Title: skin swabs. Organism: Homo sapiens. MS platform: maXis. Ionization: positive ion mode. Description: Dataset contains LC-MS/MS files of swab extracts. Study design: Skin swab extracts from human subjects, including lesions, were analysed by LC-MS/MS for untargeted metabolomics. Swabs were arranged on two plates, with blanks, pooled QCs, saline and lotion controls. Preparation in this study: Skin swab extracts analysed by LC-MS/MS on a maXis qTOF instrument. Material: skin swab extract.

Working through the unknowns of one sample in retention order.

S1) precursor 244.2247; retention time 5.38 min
95.0759:9 137.0901:6 201.1227:2 216.1826:6 226.2143:12[C14H28NO+ (loss of H2O)] 227.1985:11[C14H27O2+ (loss of NH3)] 244.2283:100[precursor]
Assignment: Best ion formula, uncertain: C14H30NO2+. This scan alone may not settle the call.
Ranked candidates for C14H29NO2 [M+H]+: 34% N-lauroylethanolamine, CCCCCCCCCCCC(=O)NCCO | 8% 2-aminoethyl dodecanoate, CCCCCCCCCCCC(=O)OCCN | 4% decyl 4-aminobutanoate, CCCCCCCCCCOC(=O)CCCN | 54% none of these

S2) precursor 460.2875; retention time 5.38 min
133.0879:12 151.0974:17[C6H15O4+] 177.1119:7[C8H17O4+] 195.1205:19 299.1693:5[C12H27O8+] 319.2859:84[C18H39O4+] 320.2852:18 363.3111:100[C20H43O5+ (loss of H3NO3S)] 364.3142:28 380.3367:24 381.3411:7 383.2788:15 397.1352:5 420.1538:5
Assignment: [M+NH4]+ of C20H42O8S; a weak lead is CCCCCCCCCCCCOCCOCCOCCOCCOS(=O)(=O)O or something close to it. Likely class: Organic sulfuric acids and derivatives. This scan alone may not settle the call.
Ranked candidates for C20H42O8S [M+NH4]+: 53% CCCCCCCCCCCCOCCOCCOCCOCCOS(=O)(=O)O | 47% none of these

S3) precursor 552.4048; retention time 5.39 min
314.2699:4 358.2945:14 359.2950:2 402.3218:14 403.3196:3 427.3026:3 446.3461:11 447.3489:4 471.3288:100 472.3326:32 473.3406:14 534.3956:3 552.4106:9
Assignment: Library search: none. Formula candidates: C28H59NO7P+ (score 0.58, explains 93%). Top candidate: [M+H]+ of C28H58NO7P. Assuming C28H59NO7P+: main product ions: 473.3406 C26H50O5P+, 358.2945 C20H40NO4+, 314.2699 C18H36NO3+.

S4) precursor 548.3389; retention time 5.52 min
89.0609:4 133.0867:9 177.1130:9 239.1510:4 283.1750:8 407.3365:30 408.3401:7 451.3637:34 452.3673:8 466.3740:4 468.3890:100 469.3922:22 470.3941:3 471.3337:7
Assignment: Best ion formula, uncertain: C29H51NNaO5S+. Some main peaks are unassigned, so the spectrum may be mixed.

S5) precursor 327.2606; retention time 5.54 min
128.0710:3 226.2161:100[C14H28NO+] 227.2179:17 268.2622:13[C17H34NO+ (loss of CHNO2)] 299.2729:5 327.2630:91[precursor]
Assignment: Ion C18H35N2O3+, likely [M+H]+ of C18H34N2O3; structure open.

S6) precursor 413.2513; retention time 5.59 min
85.1021:7[C6H13+] 89.0601:3 99.1188:7 113.1343:7 114.1366:2 127.1502:4 133.0848:3 151.0969:63[C6H15O4+] 152.1008:6 231.0545:3 331.2887:2 333.3003:100[C19H41O4+ (loss of SO3)] 334.3014:22 335.3070:5
Assignment: [M+H]+ of C19H40O7S; a weak lead is 2-[2-(2-tridecoxyethoxy)ethoxy]ethyl hydrogen sulfate, CCCCCCCCCCCCCOCCOCCOCCOS(=O)(=O)O or something close to it.
Ranked candidates for C19H40O7S [M+H]+: 60% 2-[2-(2-tridecoxyethoxy)ethoxy]ethyl hydrogen sulfate, CCCCCCCCCCCCCOCCOCCOCCOS(=O)(=O)O | 40% none of these

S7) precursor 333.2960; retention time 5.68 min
85.1025:14[C6H13+] 89.0599:27 99.1209:4 113.1340:9[C8H17+] 114.1363:3 127.1489:6[C9H19+] 133.0856:19 151.0974:100[C6H15O4+] 152.1003:7 315.1945:5 333.2996:44[precursor]
Assignment: [M+H]+ of C19H40O4; a weak lead is 2-[2-(2-tridecoxyethoxy)ethoxy]ethanol, CCCCCCCCCCCCCOCCOCCOCCO or something close to it. Likely class: Organooxygen compounds.
Ranked candidates for C19H40O4 [M+H]+: 32% 2-[2-(2-tridecoxyethoxy)ethoxy]ethanol, CCCCCCCCCCCCCOCCOCCOCCO | 68% none of these

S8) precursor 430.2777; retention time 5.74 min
89.0581:4 98.9851:2 99.0830:2 102.0700:3 107.0708:2 127.1631:2 133.0879:6 151.0961:21[C6H15O4+] 152.1040:3 333.2992:100[C19H41O4+ (loss of H3NO3S)] 334.3076:17 350.3250:17 351.3335:4
Assignment: [M+NH4]+ of C19H40O7S; a weak lead is 2-[2-(2-tridecoxyethoxy)ethoxy]ethyl hydrogen sulfate, CCCCCCCCCCCCCOCCOCCOCCOS(=O)(=O)O or something close to it.
Ranked candidates for C19H40O7S [M+NH4]+: 65% 2-[2-(2-tridecoxyethoxy)ethoxy]ethyl hydrogen sulfate, CCCCCCCCCCCCCOCCOCCOCCOS(=O)(=O)O | 35% none of these
